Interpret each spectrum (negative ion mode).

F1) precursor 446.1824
strong (>30%): 61.9884 284.1295 [C17H18NO3-]
medium (5-30%): 107.0504 [C7H7O-] 160.0405 [C9H6NO2-] 161.0482 176.0718 [C10H10NO2-] 285.1327
weak (<5%): 109.0296 [C6H5O2-]
Interpretation: Ion formula probably C23H28NO8-. Class: Isoquinolines and derivatives. Energy setting: 27.5.

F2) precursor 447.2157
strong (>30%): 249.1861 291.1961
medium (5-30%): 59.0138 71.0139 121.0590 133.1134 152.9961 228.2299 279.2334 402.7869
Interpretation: Formula candidates: C21H36O8P- 0.84. Top candidate: [M-H]- of C21H37O8P. Under C21H36O8P-: peaks explained: 291.1961 C18H27O3-, 279.2334 C18H31O2-, 249.1861 C16H25O2-, 152.9961 C3H6O5P-, 71.0139 C3H3O2-, 59.0138 C2H3O2-. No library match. Energy setting: 27.5.

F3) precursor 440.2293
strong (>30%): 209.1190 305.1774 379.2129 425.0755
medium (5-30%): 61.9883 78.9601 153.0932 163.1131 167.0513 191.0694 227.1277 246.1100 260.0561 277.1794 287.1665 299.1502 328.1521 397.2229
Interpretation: Mass differences fit HNCO to 397.2229. Fragments with one fitting formula: 163.1131 C11H15O-. Formula: undetermined. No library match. Energy setting: 27.5.

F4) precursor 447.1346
strong (>30%): 78.9591 [O3P-] 447.1346 [C19H29O8P2- (precursor)]
medium (5-30%): 149.0011 [C4H6O4P-]
weak (<5%): 96.9697 [H2O4P-] 179.0116 [C5H8O5P-] 431.1048 [C18H25O8P2-]
Interpretation: Ion formula probably C19H29O8P2-. Energy setting: 27.5.
Possible structures for C19H30O8P2 [M-H]- (probability): 0.47 CC(C)(C)c1ccc(OP2(=O)OCC3(COP(=O)(O)OC3)CO2)c(C(C)(C)C)c1; 0.53 something else

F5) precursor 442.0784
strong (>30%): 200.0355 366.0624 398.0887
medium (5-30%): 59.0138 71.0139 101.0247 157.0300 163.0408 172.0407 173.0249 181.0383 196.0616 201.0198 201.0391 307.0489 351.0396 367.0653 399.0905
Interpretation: Mass differences fit CO2 to 398.0887. Formula candidates: C21H16NO10- 0.86. Top candidate: [M-H]- of C21H17NO10. Under C21H16NO10-: peaks explained: 398.0887 C20H16NO8-, 366.0624 C19H12NO7-, 200.0355 C11H6NO3-, 196.0616 C9H10NO4-, 172.0407 C10H6NO2-, 163.0408 C9H7O3-, 101.0247 C4H5O3-, 71.0139 C3H3O2-, 59.0138 C2H3O2-. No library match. Energy setting: 27.5.

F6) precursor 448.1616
strong (>30%): 160.0406 [C9H6NO2-]
medium (5-30%): 162.0563 [C9H8NO2-] 178.0511 [C9H8NO3-] 268.0979 [C16H14NO3-] 286.1087 [C16H16NO4-] 290.9715 430.1515 [C22H24NO8-]
weak (<5%): 161.0442
Interpretation: Ion formula probably C22H26NO9-. Energy setting: 27.5.

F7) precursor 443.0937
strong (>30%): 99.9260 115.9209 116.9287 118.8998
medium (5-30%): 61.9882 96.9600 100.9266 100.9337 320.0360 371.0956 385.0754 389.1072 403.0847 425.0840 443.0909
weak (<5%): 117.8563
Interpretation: Likely inorganic or metal-containing ion. Energy setting: 27.5.

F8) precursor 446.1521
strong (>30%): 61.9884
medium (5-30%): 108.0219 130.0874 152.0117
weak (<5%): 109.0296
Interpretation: Fragments with one fitting formula: 130.0874 C6H12NO2-. Formula: undetermined. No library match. Energy setting: 27.5.

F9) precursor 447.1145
strong (>30%): 105.0194 [C3H5O4-] 108.0218 [C6H4O2-•] 152.0116 [C7H4O4-•] 447.1144 [C18H23O13- (precursor)]
medium (5-30%): 59.0139 [C2H3O2-] 71.0138 [C3H3O2-] 85.0296 [C4H5O2-] 109.0298 [C6H5O2-] 141.0194 [C6H5O4-] 153.0194 [C7H5O4-]
weak (<5%): 75.0087 [C2H3O3-] 101.0244 [C4H5O3-] 111.0088 [C5H3O3-]
Interpretation: [M-H]- of C18H24O13; a weak lead is O=C(O)c1cc(OC2OC(CO)C(O)C(O)C2OC2OCC(O)(CO)C2O)ccc1O or something close to it. Energy setting: 27.5.
Possible structures for C18H24O13 [M-H]- (probability): 0.61 O=C(O)c1cc(OC2OC(CO)C(O)C(O)C2OC2OCC(O)(CO)C2O)ccc1O; 0.39 something else

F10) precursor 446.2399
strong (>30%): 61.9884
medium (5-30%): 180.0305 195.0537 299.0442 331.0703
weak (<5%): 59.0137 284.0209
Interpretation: Formula candidates: C21H36NO9- 0.57. Under C21H36NO9-: assigned ions: 180.0305 C8H6NO4-, 59.0137 C2H3O2-. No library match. Energy setting: 27.5.

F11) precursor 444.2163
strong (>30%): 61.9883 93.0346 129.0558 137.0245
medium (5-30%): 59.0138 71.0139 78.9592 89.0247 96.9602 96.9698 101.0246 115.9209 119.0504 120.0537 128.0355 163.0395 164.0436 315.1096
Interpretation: Fragments with one fitting formula: 129.0558 C6H9O3-, 128.0355 C5H6NO3-, 101.0246 C4H5O3-, 93.0346 C6H5O-, 89.0247 C3H5O3-, 71.0139 C3H3O2-, 59.0138 C2H3O2-. Formula candidates: C20H34N3O6S- 0.10. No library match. Energy setting: 27.5.

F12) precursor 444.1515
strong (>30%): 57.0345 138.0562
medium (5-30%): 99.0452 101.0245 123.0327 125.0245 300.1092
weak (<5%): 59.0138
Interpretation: Formula candidates: C19H26NO11- 0.90. Top candidate: [M-H]- of C19H27NO11. Under C19H26NO11-: peaks explained: 300.1092 C13H18NO7-, 138.0562 C7H8NO2-, 125.0245 C6H5O3-, 101.0245 C4H5O3-, 99.0452 C5H7O2-, 59.0138 C2H3O2-, 57.0345 C3H5O-. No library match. Energy setting: 27.5.

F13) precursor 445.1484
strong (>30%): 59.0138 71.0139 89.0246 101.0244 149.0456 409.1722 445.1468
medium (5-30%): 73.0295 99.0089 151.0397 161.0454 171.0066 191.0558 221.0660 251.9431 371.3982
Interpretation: Mass differences fit HCl to 409.1722. Fragments with one fitting formula: 101.0244 C4H5O3-, 99.0089 C4H3O3-, 89.0246 C3H5O3-, 73.0295 C3H5O2-, 71.0139 C3H3O2-, 59.0138 C2H3O2-. Formula: undetermined. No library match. Energy setting: 27.5.

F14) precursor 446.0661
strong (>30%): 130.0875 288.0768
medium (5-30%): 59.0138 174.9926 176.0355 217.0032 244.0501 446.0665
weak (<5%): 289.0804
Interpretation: Formula candidates: C19H16N3O8S- 0.62. Top candidate: [M-H]- of C19H17N3O8S. Under C19H16N3O8S-: main product ions: 288.0768 C17H10N3O2-, 176.0355 C9H6NO3-, 174.9926 C2H7O7S-, 59.0138 C2H3O2-. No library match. Energy setting: 27.5.

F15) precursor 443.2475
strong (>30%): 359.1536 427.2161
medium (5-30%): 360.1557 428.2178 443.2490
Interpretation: Formula candidates: C23H39O6S- 0.67. Top candidate: [M-H]- of C23H40O6S. Under C23H39O6S-: peaks explained: 427.2161 C22H35O6S-, 359.1536 C17H27O6S-. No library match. Energy setting: 27.5.

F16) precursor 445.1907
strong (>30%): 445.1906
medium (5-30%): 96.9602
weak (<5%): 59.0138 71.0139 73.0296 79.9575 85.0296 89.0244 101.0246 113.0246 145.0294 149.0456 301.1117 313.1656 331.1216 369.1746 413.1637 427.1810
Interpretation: Mass differences fit H2O to 427.1810. Fragments with one fitting formula: 113.0246 C5H5O3-, 101.0246 C4H5O3-, 89.0244 C3H5O3-, 85.0296 C4H5O2-, 73.0296 C3H5O2-, 71.0139 C3H3O2-, 59.0138 C2H3O2-. Formula candidates: C21H33O8S- 0.47. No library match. Energy setting: 27.5.

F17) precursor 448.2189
strong (>30%): 59.0139 [C2H3O2-]
medium (5-30%): 57.0345 [C3H5O-] 60.0173 71.0139 [C3H3O2-] 73.0295 [C3H5O2-] 89.0245 [C3H5O3-] 101.0242 [C4H5O3-] 113.0248 [C5H5O3-] 119.0351 [C4H7O4-] 149.0979 [C10H13O-] 161.0454 [C6H9O5-] 166.0507 [C8H8NO3-] 167.1080 [C10H15O2-] 179.0562 [C6H11O6-] 243.1599 [C13H23O4-] 388.2112 [C19H32O8-•] 405.2136 [C19H33O9-]
weak (<5%): 99.0087 [C4H3O3-]
Interpretation: Ion formula probably C20H34NO10-. Energy setting: 27.5.

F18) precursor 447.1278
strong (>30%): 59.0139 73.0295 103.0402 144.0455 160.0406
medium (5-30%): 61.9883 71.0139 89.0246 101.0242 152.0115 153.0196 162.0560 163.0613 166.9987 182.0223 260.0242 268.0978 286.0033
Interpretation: Fragments with one fitting formula: 103.0402 C4H7O3-, 101.0242 C4H5O3-, 89.0246 C3H5O3-, 73.0295 C3H5O2-, 71.0139 C3H3O2-, 59.0139 C2H3O2-. Formula: undetermined. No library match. Energy setting: 27.5.

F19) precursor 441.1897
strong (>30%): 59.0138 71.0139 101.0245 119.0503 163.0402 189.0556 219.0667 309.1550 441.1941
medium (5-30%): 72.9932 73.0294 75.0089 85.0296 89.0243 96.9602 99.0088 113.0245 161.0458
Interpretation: Formula candidates: C18H34O10P- 0.88. Under C18H34O10P-: peaks explained: 219.0667 C12H11O4-, 189.0556 C11H9O3-, 163.0402 C9H7O3-, 161.0458 C6H9O5-, 119.0503 C8H7O-, 113.0245 C5H5O3-, 101.0245 C4H5O3-, 99.0088 C4H3O3-, 89.0243 C3H5O3-, 85.0296 C4H5O2-, 75.0089 C2H3O3-, 73.0294 C3H5O2-, 72.9932 C2HO3-, 71.0139 C3H3O2-, 59.0138 C2H3O2-. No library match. Energy setting: 27.5.

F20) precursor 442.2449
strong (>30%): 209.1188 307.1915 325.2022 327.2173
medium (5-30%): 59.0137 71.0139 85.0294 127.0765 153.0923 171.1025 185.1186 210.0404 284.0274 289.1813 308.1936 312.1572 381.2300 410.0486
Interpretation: Formula candidates: C22H36NO8- 0.83. Top candidate: [M-H]- of C22H37NO8. Under C22H36NO8-: fragment formulas: 381.2300 C21H33O6-, 327.2173 C18H31O5-, 325.2022 C18H29O5-, 307.1915 C18H27O4-, 289.1813 C18H25O3-, 210.0404 C9H8NO5-, 209.1188 C12H17O3-, 185.1186 C10H17O3-, 171.1025 C9H15O3-, 153.0923 C9H13O2-, 127.0765 C7H11O2-, 85.0294 C4H5O2-, 71.0139 C3H3O2-, 59.0137 C2H3O2-. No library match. Energy setting: 27.5.

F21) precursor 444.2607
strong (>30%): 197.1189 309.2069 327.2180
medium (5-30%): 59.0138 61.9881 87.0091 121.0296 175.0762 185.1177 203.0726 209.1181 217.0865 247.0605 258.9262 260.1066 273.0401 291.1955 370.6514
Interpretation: Fragments with one fitting formula: 87.0091 C3H3O3-, 59.0138 C2H3O2-. Formula: undetermined. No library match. Energy setting: 27.5.

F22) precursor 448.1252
strong (>30%): 254.0460 [C14H8NO4-] 286.0723 [C15H12NO5-]
medium (5-30%): 59.0138 [C2H3O2-] 89.0245 [C3H5O3-] 255.0493
weak (<5%): 71.0139 [C3H3O2-] 448.1243 [C21H22NO10- (precursor)]
Interpretation: Ion formula probably C21H22NO10-. Energy setting: 27.5.
Possible structures for C21H23NO10 [M-H]- (probability): 0.19 COC(=O)c1cc(O)ccc1NC(=O)c1ccccc1OC1OC(CO)C(O)C(O)C1O; 0.81 something else

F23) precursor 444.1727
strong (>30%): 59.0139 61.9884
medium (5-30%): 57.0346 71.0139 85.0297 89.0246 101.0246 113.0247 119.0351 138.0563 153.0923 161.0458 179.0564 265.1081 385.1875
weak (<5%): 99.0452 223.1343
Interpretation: Formula candidates: C16H30NO13- 0.74. Under C16H30NO13-: assigned ions: 265.1081 C14H17O5-, 223.1343 C13H19O3-, 179.0564 C6H11O6-, 161.0458 C6H9O5-, 153.0923 C9H13O2-, 138.0563 C7H8NO2-, 119.0351 C4H7O4-, 113.0247 C5H5O3-, 101.0246 C4H5O3-, 99.0452 C5H7O2-, 89.0246 C3H5O3-, 85.0297 C4H5O2-, 71.0139 C3H3O2-, 59.0139 C2H3O2-, 57.0346 C3H5O-. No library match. Energy setting: 27.5.

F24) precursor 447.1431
strong (>30%): 59.0139 [C2H3O2-] 411.1662 [C20H27O9-]
medium (5-30%): 71.0139 [C3H3O2-] 85.0295 [C4H5O2-] 89.0245 [C3H5O3-] 101.0246 [C4H5O3-] 113.0246 [C5H5O3-] 119.0351 [C4H7O4-] 187.0767 [C12H11O2-] 202.0637 [C12H10O3-•] 231.1026 [C14H15O3-] 387.2032 412.1693
weak (<5%): 69.0772 73.0296 [C3H5O2-] 161.0455 [C6H9O5-]
Interpretation: Ion formula probably C20H28ClO9-. Energy setting: 27.5.

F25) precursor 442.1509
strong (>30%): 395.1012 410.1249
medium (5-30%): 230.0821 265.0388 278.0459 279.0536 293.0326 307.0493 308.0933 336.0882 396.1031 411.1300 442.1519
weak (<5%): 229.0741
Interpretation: Mass differences fit CH4O to 410.1249. Formula candidates: C23H24NO8- 0.88. Top candidate: [M-H]- of C23H25NO8. Under C23H24NO8-: fragment formulas: 410.1249 C22H20NO7-, 336.0882 C19H14NO5-, 308.0933 C18H14NO4-, 230.0821 C13H12NO3-. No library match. Energy setting: 27.5.

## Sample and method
Source given for the study: Aconitum carmichaelii
Instrument: Q Exactive
Data set: Reference metabolome of Aconitum carmichaelii, several tissues, redundant spectra removed
